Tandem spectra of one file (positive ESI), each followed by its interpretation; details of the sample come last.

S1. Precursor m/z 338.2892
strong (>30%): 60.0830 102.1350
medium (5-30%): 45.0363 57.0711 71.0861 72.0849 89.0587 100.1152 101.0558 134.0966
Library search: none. No confident formula. Small ions: 134.0966 C9H12N+, 89.0587 C4H9O2+, 71.0861 C5H11+, 57.0711 C4H9+. Eluted at 13.5 min.

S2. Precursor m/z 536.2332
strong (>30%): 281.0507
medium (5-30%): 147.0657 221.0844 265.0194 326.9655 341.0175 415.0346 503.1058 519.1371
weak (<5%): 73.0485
Reads as siloxane background ion. Confidence 0.95. Eluted at 13.9 min.

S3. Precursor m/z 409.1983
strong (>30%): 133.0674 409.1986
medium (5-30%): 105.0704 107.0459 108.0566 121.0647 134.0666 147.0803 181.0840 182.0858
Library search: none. No confident formula. Small ions: 105.0704 C8H9+. Eluted at 13.5 min.

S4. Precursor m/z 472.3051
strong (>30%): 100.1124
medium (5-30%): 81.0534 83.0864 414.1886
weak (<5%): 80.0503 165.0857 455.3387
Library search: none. Candidate ion formulas, none certain: C28H42NO5+ (63% of fragment height). Small ions: 100.1124 C6H14N+, 83.0864 C6H11+. Eluted at 13.6 min.

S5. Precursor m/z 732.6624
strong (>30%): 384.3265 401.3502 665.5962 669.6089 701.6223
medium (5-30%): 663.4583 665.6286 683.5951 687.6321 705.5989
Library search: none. No confident formula. Neutral losses: CH5N to 701.6223. Eluted at 13.9 min.

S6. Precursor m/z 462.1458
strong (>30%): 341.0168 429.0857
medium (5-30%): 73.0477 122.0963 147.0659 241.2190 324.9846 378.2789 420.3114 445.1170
Reads as siloxane background ion. Confidence 0.95. Eluted at 13.8 min.

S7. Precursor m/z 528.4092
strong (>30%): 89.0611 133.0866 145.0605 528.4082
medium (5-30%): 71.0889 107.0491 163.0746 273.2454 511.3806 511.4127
Ion formula probably C26H58NO9+. Confidence 0.59. Eluted at 13.3 min.
Peak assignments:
- 89.0611 C4H9O2+
- 107.0491 C7H7O+
- 133.0866 C6H13O3+
- 163.0746 C10H11O2+
- 511.3806 C26H55O9+ loss of NH3
- 528.4082 C26H58NO9+ precursor

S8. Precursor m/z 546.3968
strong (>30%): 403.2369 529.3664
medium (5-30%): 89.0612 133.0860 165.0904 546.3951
Ion formula C29H56NO8+; adduct and structure open. A better scan would help confirm this. Eluted at 13.5 min.

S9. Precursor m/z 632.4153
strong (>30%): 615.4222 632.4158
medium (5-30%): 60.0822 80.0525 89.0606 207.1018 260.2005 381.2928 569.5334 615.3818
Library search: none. No confident formula. Small ions: 89.0606 C4H9O2+, 60.0822 C3H10N+. Eluted at 13.5 min.

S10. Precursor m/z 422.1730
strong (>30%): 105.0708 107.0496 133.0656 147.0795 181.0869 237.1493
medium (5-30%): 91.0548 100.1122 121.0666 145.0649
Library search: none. Candidate ion formulas, none certain: C20H28N3O5S+ (93% of fragment height). Small ions: 105.0708 C8H9+, 100.1122 C6H14N+, 91.0548 C7H7+. Eluted at 13.5 min.

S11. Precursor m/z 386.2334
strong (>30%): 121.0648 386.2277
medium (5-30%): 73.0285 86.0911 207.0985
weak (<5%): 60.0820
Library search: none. No confident formula. Small ions: 73.0285 C3H5O2+, 60.0820 C3H10N+. Eluted at 13.5 min.

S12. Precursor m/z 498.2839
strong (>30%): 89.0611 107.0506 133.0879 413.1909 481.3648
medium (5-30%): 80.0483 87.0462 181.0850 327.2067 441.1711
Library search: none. No confident formula. Small ions: 89.0611 C4H9O2+. Possible markers: 89.0611 (polyethylene glycol unit). Eluted at 13.5 min.

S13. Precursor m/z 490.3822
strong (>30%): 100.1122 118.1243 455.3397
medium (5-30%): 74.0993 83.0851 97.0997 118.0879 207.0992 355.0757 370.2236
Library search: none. No confident formula. Small ions: 100.1122 C6H14N+, 83.0851 C6H11+. Eluted at 13.6 min.

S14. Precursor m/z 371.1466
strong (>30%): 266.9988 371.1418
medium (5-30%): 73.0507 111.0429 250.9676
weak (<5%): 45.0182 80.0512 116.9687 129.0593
Reads as siloxane background ion. Confidence 0.95. Eluted at 13.5 min.

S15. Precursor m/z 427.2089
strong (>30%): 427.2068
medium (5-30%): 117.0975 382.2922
Ion formula C23H32NaO6+; adduct and structure open. This ion alone may not settle the call. Eluted at 13.5 min.

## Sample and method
Source given for the study: unidentified soil organisms
Acquired on: TripleTOF 5600
Method: positive mode, TripleTOF 5600
Material: soil
Data set: Nitrogen deposition soil samples
